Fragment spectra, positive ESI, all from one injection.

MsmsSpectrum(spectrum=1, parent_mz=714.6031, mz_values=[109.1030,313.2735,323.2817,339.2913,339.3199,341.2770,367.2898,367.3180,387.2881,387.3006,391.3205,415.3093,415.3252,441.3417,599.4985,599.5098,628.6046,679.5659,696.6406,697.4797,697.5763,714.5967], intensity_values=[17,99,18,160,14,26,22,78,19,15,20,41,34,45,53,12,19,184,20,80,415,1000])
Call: Ion formula probably C45H80NO5+. Confidence 0.78. Elutes at 8.1 min.
Fragment ions: 714.5967 = C45H80NO5+ (precursor); 697.5763 = C45H77O5+ loss of NH3; 679.5659 = C45H75O4+ loss of H2O + NH3; 628.6046 = C42H78NO2+ loss of C3H2O3; 599.4985 = C39H67O4+; 391.3205 = C25H43O3+; 387.2881 = C25H39O3+; 367.3180 = C23H43O3+; 339.2913 = C24H37N+•; 313.2735 = C19H37O3+

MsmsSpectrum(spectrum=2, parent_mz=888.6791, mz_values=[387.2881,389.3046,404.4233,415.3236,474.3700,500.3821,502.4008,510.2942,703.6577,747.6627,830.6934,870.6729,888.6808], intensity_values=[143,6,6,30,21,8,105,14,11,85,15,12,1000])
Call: Tentatively the lipid PE O-48:7 (C53H94NO7P, [M+H]+). Confidence 0.58. Elutes at 8.7 min.
Fragment ions: 888.6808 = C53H95NO7P+ (precursor); 870.6729 = C53H93NO6P+ loss of H2O; 747.6627 = C51H87O3+; 703.6577 = C46H87O4+; 510.2942 = C27H45NO6P+; 502.4008 = C28H57NO4P+; 500.3821 = C28H55NO4P+; 415.3236 = C30H41N+•; 404.4233 = C28H54N+; 389.3046 = C25H41O3+; 387.2881 = C25H39O3+

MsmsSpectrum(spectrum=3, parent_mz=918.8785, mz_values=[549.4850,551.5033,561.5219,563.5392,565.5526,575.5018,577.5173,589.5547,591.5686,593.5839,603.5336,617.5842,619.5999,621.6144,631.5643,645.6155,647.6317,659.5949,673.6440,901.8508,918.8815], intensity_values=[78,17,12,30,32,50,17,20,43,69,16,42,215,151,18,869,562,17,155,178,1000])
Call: Ion formula probably C59H116NO5+. Elutes at 11.4 min.
Fragment ions: 918.8815 = C59H116NO5+ (precursor); 901.8508 = C59H113O5+ loss of NH3; 673.6440 = C45H85O3+; 647.6317 = C43H83O3+; 645.6155 = C43H81O3+; 621.6144 = C41H81O3+; 619.5999 = C41H79O3+; 617.5842 = C41H77O3+; 593.5839 = C39H77O3+; 591.5686 = C39H75O3+; 549.4850 = C35H65O4+

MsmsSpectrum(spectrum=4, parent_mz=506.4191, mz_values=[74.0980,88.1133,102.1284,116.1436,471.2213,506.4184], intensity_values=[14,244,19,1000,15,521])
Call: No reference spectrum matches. Tentative formulas, best first: C31H56NO4+ 0.46. Small ions: 116.1436 C7H18N+. Elutes at 12.4 min.

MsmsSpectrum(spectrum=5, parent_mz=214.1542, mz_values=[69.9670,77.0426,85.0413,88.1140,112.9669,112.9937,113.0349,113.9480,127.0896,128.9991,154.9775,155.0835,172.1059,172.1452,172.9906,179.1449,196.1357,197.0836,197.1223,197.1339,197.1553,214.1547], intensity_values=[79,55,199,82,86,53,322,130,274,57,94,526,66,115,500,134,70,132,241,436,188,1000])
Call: Ion formula probably C10H20N3O2+. The call may need more than this one scan. Much of the strong signal is not assigned to this ion. Elutes at 8.8 min.

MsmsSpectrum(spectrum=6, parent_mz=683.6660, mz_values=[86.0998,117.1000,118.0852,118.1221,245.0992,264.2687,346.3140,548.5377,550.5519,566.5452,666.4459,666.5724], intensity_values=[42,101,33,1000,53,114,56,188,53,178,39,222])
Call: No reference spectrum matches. Tentative formulas, best first: C42H87N2O4+ 0.19. Small ions: 118.1221 C6H16NO+. Elutes at 7.4 min.

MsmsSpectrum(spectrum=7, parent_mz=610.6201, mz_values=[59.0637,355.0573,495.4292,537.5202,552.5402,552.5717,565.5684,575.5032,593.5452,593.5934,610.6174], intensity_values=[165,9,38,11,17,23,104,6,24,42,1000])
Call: Reads as inorganic or metal-containing ion. Confidence 0.65. Elutes at 8.0 min.

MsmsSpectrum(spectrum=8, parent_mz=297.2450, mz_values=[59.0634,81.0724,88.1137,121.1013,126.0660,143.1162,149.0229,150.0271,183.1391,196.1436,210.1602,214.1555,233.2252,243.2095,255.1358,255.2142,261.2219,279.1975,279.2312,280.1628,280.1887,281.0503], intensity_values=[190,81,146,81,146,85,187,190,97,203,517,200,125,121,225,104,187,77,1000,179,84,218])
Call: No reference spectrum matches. No formula scored well. Elutes at 12.6 min.

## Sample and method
Organism or sample type: Homo sapiens
Genotype: scrambled shRNA control
Strain: GSC 8-11
Material: cultured cells
Title: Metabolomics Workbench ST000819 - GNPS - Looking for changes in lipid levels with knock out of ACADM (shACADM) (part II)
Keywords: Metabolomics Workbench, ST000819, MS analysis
